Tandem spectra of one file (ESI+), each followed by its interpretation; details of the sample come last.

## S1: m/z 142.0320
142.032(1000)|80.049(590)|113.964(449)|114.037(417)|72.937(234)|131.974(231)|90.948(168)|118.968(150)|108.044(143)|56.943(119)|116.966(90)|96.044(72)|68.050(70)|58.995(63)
The ion is C6H8NOS+. May be an in-source fragment. Retention time: 8.5 min.

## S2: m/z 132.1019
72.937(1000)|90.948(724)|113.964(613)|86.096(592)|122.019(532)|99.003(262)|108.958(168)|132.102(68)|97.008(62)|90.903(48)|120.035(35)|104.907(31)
The ion is C6H14NO2+. Much of the strong signal is not assigned to this ion. Retention time: 8.5 min.

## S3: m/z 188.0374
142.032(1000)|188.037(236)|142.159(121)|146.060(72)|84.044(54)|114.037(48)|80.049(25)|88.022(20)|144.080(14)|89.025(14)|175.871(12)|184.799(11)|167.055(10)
Tentatively O=C(O)C1CSC2CCC(=O)N21 (C7H9NO3S, [M+H]+). Retention time: 8.6 min.
Annotated peaks: 188.037 = C7H10NO3S+ precursor; 142.032 = C6H8NOS+; 114.037 = C5H8NS+; 84.044 = C4H6NO+
Chance of each structure for C7H9NO3S [M+H]+: O=C(O)C1CSC2CCC(=O)N21, p=0.55; none of these, p=0.45

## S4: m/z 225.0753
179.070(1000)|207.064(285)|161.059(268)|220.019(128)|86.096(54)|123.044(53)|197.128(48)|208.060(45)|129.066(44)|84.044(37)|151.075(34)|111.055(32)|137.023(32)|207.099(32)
Ion C11H13O5+, likely [M+H]+ of C11H12O5; structure open. Retention time: 8.6 min.
Annotated peaks: 207.064 = C11H11O4+; 179.070 = C10H11O3+; 161.059 = C10H9O2+; 123.044 = C7H7O2+

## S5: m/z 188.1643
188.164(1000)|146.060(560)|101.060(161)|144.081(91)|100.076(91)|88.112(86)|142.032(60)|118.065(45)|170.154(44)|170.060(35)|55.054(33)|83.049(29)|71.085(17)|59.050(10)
Ion C10H22NO2+, likely [M+H]+ of C10H21NO2; structure open. Retention time: 8.6 min.

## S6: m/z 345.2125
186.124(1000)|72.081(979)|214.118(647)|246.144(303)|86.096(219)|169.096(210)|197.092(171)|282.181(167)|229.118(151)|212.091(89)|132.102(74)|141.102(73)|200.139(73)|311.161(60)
Ion C15H29N4O5+, likely [M+H]+ of C15H28N4O5; structure open. Retention time: 8.7 min.
Annotated peaks: 282.181 = C14H24N3O3+; 246.144 = C10H20N3O4+; 229.118 = C10H17N2O4+; 214.118 = C9H16N3O3+; 212.091 = C10H14NO4+; 200.139 = C9H18N3O2+; 197.092 = C9H13N2O3+; 186.124 = C8H16N3O2+; 169.096 = C8H13N2O2+; 141.102 = C7H13N2O+; 132.102 = C6H14NO2+; 86.096 = C5H12N+; 72.081 = C4H10N+
Chance of each structure for C15H28N4O5 [M+H]+: Val-Asn-Ile, CCC(C)C(NC(=O)C(CC(N)=O)NC(=O)C(N)C(C)C)C(=O)O, p=0.16; Val-Asn-Leu, CC(C)CC(NC(=O)C(CC(N)=O)NC(=O)C(N)C(C)C)C(=O)O, p=0.14; none of these, p=0.70

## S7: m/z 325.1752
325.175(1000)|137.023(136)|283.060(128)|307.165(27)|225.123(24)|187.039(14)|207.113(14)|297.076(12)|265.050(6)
Ion formula probably C16H25N2O5+. Another ion of the same compound would help confirm this. Retention time: 8.7 min.
Annotated peaks: 325.175 = C16H25N2O5+ precursor; 307.165 = C16H23N2O4+; 225.123 = C11H17N2O3+; 207.113 = C11H15N2O2+; 137.023 = C7H5O3+

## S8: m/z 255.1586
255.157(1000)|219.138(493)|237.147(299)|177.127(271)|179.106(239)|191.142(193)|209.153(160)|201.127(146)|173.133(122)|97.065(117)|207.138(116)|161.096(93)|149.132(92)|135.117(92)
Ion C14H23O4+, likely [M+H]+ of C14H22O4; structure open. Retention time: 8.8 min.
Annotated peaks: 255.157 = C14H23O4+ precursor; 219.138 = C14H19O2+; 209.153 = C13H21O2+; 207.138 = C13H19O2+; 201.127 = C14H17O+; 191.142 = C13H19O+; 179.106 = C11H15O2+; 177.127 = C12H17O+; 173.133 = C13H17+; 161.096 = C11H13O+; 149.132 = C11H17+; 135.117 = C10H15+; 97.065 = C6H9O+

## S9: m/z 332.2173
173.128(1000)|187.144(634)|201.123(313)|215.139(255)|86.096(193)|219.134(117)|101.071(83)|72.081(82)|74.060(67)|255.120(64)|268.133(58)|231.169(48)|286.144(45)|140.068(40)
Ion C15H30N3O5+, likely [M+H]+ of C15H29N3O5; structure open. Retention time: 8.8 min.
Annotated peaks: 219.134 = C9H19N2O4+; 215.139 = C10H19N2O3+; 201.123 = C9H17N2O3+; 187.144 = C9H19N2O2+; 173.128 = C8H17N2O2+; 101.071 = C4H9N2O+; 86.096 = C5H12N+; 74.060 = C3H8NO+; 72.081 = C4H10N+
Chance of each structure for C15H29N3O5 [M+H]+: Thr-Val-Leu, CC(C)CC(NC(=O)C(NC(=O)C(N)C(C)O)C(C)C)C(=O)O, p=0.20; Thr-Val-Ile, CCC(C)C(NC(=O)C(NC(=O)C(N)C(C)O)C(C)C)C(=O)O, p=0.14; none of these, p=0.66

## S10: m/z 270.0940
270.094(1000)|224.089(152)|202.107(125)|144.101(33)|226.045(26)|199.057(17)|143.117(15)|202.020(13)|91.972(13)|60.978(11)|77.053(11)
Ion C10H17NNaO6+, likely [M+Na]+ of C10H17NO6; structure open. Likely class: Carboxylic acids and derivatives. Another ion of the same compound would help confirm this. Retention time: 8.8 min.
Annotated peaks: 270.094 = C10H17NNaO6+ precursor; 224.089 = C9H15NNaO4+; 202.107 = C9H16NO4+; 199.057 = C7H12NaO5+; 144.101 = C7H14NO2+

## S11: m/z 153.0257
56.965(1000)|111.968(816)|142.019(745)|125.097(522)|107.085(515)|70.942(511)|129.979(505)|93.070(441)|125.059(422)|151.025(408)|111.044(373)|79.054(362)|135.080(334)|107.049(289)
Fragments with one fitting formula: 107.049 C7H7O+, 79.054 C6H7+. No confident formula. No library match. Retention time: 8.8 min.

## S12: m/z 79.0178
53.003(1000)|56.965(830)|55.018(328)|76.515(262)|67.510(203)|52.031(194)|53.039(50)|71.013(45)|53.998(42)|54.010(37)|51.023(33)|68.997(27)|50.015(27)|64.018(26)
The ion is C5H3O+. May be an in-source fragment. Retention time: 8.9 min.

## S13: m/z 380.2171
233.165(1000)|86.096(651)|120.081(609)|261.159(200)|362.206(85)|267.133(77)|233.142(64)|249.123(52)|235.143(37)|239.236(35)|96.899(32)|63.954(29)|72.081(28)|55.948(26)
Tentatively Leu-Phe-Thr, CC(C)CC(N)C(=O)NC(Cc1ccccc1)C(=O)NC(C(=O)O)C(C)O or a related isomer (C19H29N3O5, [M+H]+). Retention time: 8.9 min.
Annotated peaks: 267.133 = C13H19N2O4+; 261.159 = C15H21N2O2+; 249.123 = C13H17N2O3+; 233.165 = C14H21N2O+; 120.081 = C8H10N+; 86.096 = C5H12N+
Chance of each structure for C19H29N3O5 [M+H]+: Ile-Phe-Thr, CCC(C)C(N)C(=O)NC(Cc1ccccc1)C(=O)NC(C(=O)O)C(C)O, p=0.22; Leu-Phe-Thr, CC(C)CC(N)C(=O)NC(Cc1ccccc1)C(=O)NC(C(=O)O)C(C)O, p=0.19; none of these, p=0.59

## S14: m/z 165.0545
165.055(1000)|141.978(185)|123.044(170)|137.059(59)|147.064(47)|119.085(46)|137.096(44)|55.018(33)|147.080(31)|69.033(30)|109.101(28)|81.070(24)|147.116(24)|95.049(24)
The ion is C9H9O3+. Retention time: 8.9 min.

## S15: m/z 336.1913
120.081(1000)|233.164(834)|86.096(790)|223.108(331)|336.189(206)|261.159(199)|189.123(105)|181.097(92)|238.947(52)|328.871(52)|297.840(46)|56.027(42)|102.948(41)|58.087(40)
Tentatively Leu-Phe-Gly, CC(C)CC(N)C(=O)NC(Cc1ccccc1)C(=O)NCC(=O)O or a related isomer (C17H25N3O4, [M+H]+). Retention time: 8.9 min.
Annotated peaks: 336.189 = C17H26N3O4+ precursor; 261.159 = C15H21N2O2+; 233.164 = C14H21N2O+; 223.108 = C11H15N2O3+; 189.123 = C8H17N2O3+; 181.097 = C9H13N2O2+; 120.081 = C8H10N+; 86.096 = C5H12N+
Chance of each structure for C17H25N3O4 [M+H]+: Leu-Phe-Gly, CC(C)CC(N)C(=O)NC(Cc1ccccc1)C(=O)NCC(=O)O, p=0.31; Ile-Phe-Gly, CCC(C)C(N)C(=O)NC(Cc1ccccc1)C(=O)NCC(=O)O, p=0.07; none of these, p=0.62

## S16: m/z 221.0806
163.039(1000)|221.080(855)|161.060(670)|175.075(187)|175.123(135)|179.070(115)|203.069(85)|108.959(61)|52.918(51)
Tentatively hispolon, CC(=O)C=C(O)C=Cc1ccc(O)c(O)c1 or a related isomer (C12H12O4, [M+H]+). Retention time: 9.0 min.
Annotated peaks: 221.080 = C12H13O4+ precursor; 179.070 = C10H11O3+; 175.075 = C11H11O2+; 163.039 = C9H7O3+; 161.060 = C10H9O2+
Chance of each structure for C12H12O4 [M+H]+: hispolon, CC(=O)C=C(O)C=Cc1ccc(O)c(O)c1, p=0.47; none of these, p=0.53

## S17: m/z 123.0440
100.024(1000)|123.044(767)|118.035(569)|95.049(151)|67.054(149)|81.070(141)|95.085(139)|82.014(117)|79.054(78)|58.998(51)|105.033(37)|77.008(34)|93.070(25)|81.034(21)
The ion is C7H7O2+. This scan alone may not settle the call. Much of the strong signal is not assigned to this ion. Retention time: 9.0 min.

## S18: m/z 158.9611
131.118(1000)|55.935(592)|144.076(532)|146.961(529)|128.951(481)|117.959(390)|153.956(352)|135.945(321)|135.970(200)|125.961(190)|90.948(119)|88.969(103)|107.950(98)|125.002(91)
Likely inorganic or metal-containing ion. Retention time: 9.0 min.

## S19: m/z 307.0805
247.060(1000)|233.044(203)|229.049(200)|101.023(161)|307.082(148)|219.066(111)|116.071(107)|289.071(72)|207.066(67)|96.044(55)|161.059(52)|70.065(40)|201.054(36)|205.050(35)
Ion C15H15O7+, likely [M+H]+ of C15H14O7; structure open. Retention time: 9.1 min.
Annotated peaks: 307.082 = C15H15O7+ precursor; 289.071 = C15H13O6+; 247.060 = C13H11O5+; 233.044 = C12H9O5+; 229.049 = C13H9O4+; 219.066 = C12H11O4+; 207.066 = C11H11O4+; 161.059 = C10H9O2+; 101.023 = C4H5O3+
Chance of each structure for C15H14O7 [M+H]+: COC(=O)C1(C2CCC(=O)O2)CC(=O)c2c(O)cccc2O1, p=0.22; COC(=O)C12Oc3cccc(O)c3C(O)=C1C(=O)CCC2O, p=0.03; none of these, p=0.75

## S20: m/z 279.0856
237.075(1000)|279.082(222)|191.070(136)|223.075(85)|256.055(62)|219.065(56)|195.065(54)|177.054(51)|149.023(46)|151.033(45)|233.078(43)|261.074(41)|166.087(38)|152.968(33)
Ion C14H15O6+, likely [M+H]+ of C14H14O6; structure open. Retention time: 9.1 min.
Annotated peaks: 237.075 = C12H13O5+; 219.065 = C12H11O4+; 195.065 = C10H11O4+; 191.070 = C11H11O3+; 177.054 = C10H9O3+; 149.023 = C8H5O3+

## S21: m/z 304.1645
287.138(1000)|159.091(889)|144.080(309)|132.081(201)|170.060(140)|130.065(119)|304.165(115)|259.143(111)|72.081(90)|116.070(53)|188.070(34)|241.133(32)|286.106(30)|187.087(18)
[M+H]+ of C16H21N3O3; probably tryptophylvaline, CC(C)C(NC(=O)C(N)Cc1c[nH]c2ccccc12)C(=O)O or a near isomer. Retention time: 9.1 min.
Annotated peaks: 304.165 = C16H22N3O3+ precursor; 287.138 = C16H19N2O3+; 259.143 = C15H19N2O2+; 170.060 = C11H8NO+; 159.091 = C10H11N2+; 144.080 = C10H10N+; 132.081 = C9H10N+; 130.065 = C9H8N+; 116.070 = C5H10NO2+; 72.081 = C4H10N+
Chance of each structure for C16H21N3O3 [M+H]+: tryptophylvaline, CC(C)C(NC(=O)C(N)Cc1c[nH]c2ccccc12)C(=O)O, p=0.75; none of these, p=0.25

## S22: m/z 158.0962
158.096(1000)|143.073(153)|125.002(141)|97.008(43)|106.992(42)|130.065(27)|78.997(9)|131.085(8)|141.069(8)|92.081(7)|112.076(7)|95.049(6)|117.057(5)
The ion is C11H12N+. This scan alone may not settle the call. Retention time: 9.2 min.

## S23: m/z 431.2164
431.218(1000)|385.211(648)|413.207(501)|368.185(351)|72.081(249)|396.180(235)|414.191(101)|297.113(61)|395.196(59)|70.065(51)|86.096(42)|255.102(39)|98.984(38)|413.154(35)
Ion C23H31N2O6+, likely [M+H]+ of C23H30N2O6; structure open. Retention time: 9.3 min.
Annotated peaks: 431.218 = C23H31N2O6+ precursor; 414.191 = C23H28NO6+; 413.207 = C23H29N2O5+; 396.180 = C23H26NO5+; 395.196 = C23H27N2O4+; 385.211 = C22H29N2O4+; 368.185 = C22H26NO4+; 297.113 = C18H17O4+; 255.102 = C16H15O3+; 86.096 = C5H12N+; 72.081 = C4H10N+; 70.065 = C4H8N+

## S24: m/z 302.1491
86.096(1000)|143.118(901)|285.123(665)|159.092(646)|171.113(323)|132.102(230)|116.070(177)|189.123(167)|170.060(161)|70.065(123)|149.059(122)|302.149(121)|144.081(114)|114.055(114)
[M+H]+ of C16H19N3O3; probably trp-pro, NC(Cc1c[nH]c2ccccc12)C(=O)N1CCCC1C(=O)O or a near isomer. Likely class: Carboxylic acids and derivatives. Retention time: 9.3 min.
Annotated peaks: 302.149 = C16H20N3O3+ precursor; 285.123 = C16H17N2O3+; 171.113 = C8H15N2O2+; 170.060 = C11H8NO+; 159.092 = C10H11N2+; 149.059 = C9H9O2+; 144.081 = C10H10N+; 143.118 = C7H15N2O+; 132.102 = C6H14NO2+; 116.070 = C5H10NO2+; 114.055 = C5H8NO2+; 86.096 = C5H12N+; 70.065 = C4H8N+
Chance of each structure for C16H19N3O3 [M+H]+: trp-pro, NC(Cc1c[nH]c2ccccc12)C(=O)N1CCCC1C(=O)O, p=0.77; none of these, p=0.23

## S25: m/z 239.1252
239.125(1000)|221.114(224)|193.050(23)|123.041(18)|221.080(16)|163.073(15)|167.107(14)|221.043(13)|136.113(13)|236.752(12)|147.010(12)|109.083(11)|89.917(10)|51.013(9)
Ion formula probably C11H20NaO4+. Retention time: 9.3 min.
Annotated peaks: 239.125 = C11H20NaO4+ precursor; 221.114 = C11H18NaO3+; 167.107 = C10H15O2+; 163.073 = C8H12NaO2+; 123.041 = C5H8NaO2+

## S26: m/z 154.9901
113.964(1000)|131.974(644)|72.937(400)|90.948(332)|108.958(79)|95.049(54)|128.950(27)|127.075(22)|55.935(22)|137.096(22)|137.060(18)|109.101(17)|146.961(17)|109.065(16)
Likely inorganic or metal-containing ion. Retention time: 9.3 min.

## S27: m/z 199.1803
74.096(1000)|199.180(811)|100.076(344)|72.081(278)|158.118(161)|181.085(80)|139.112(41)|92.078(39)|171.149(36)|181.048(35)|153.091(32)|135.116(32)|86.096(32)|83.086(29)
Ion C11H23N2O+, likely [M+H]+ of C11H22N2O; structure open. Retention time: 9.3 min.
Annotated peaks: 199.180 = C11H23N2O+ precursor; 139.112 = C9H15O+; 100.076 = C5H10NO+; 74.096 = C4H12N+; 72.081 = C4H10N+
Chance of each structure for C11H22N2O [M+H]+: 3-cyclohexyl-1,1-diethylurea, CCN(CC)C(=O)NC1CCCCC1, p=0.38; none of these, p=0.62

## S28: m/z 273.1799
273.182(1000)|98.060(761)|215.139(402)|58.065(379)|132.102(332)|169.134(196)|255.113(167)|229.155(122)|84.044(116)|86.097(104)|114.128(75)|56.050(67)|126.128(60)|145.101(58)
Ion C13H25N2O4+, likely [M+H]+ of C13H24N2O4; structure open. Retention time: 9.3 min.
Annotated peaks: 273.182 = C13H25N2O4+ precursor; 229.155 = C11H21N2O3+; 215.139 = C10H19N2O3+; 169.134 = C9H17N2O+; 145.101 = C11H13+; 132.102 = C6H14NO2+; 126.128 = C8H16N+; 114.128 = C7H16N+; 98.060 = C5H8NO+; 86.097 = C5H12N+; 84.044 = C4H6NO+; 58.065 = C3H8N+; 56.050 = C3H6N+

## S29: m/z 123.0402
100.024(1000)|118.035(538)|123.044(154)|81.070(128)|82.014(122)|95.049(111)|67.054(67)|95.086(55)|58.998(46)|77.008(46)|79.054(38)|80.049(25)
Reads as magnesium adduct ion (MgC4H7N2O+). Retention time: 9.3 min.

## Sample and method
Organism: Homo sapiens
Run details: treatment: omnivore diet; extract: lyophilized; method: LC-MS/MS positive, data-dependent MS2 setting IE0; material: stool
Title: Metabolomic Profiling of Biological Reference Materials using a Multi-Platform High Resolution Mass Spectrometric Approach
